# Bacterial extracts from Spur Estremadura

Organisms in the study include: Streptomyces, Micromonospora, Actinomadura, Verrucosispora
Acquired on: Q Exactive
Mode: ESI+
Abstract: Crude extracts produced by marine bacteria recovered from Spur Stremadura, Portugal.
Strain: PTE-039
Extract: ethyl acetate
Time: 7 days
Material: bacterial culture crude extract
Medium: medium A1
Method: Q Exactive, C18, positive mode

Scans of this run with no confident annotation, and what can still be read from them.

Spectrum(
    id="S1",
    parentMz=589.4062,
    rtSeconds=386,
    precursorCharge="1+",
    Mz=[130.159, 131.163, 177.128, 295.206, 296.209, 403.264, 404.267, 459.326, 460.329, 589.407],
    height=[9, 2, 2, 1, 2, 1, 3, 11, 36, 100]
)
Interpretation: Ion formula C33H58NaO7+; adduct and structure open. Another ion of the same compound would help confirm this.

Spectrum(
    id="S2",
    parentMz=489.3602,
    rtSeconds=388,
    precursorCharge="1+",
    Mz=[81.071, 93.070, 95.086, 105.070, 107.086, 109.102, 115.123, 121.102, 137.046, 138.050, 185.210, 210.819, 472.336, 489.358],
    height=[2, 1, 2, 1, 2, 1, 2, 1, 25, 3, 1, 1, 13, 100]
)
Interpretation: By mass alone: 137.046 C5H5N4O+, 121.102 C9H13+, 115.123 C6H15N2+, 109.102 C8H13+, 107.086 C8H11+, 105.070 C8H9+, 81.071 C6H9+.

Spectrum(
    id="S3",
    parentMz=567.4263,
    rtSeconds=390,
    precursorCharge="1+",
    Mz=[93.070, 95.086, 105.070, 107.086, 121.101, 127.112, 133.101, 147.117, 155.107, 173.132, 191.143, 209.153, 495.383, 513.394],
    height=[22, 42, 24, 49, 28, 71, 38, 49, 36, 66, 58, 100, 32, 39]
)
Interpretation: Best ion formula, uncertain: C33H59O7+. Another ion of the same compound would help confirm this.
Peak assignments: 513.394 = C33H53O4+ loss of 3 H2O; 495.383 = C33H51O3+ loss of H8O4; 209.153 = C13H21O2+; 191.143 = C13H19O+; 173.132 = C13H17+; 155.107 = C9H15O2+; 147.117 = C11H15+; 133.101 = C10H13+; 127.112 = C8H15O+; 121.101 = C9H13+; 107.086 = C8H11+; 105.070 = C8H9+; 95.086 = C7H11+; 93.070 = C7H9+
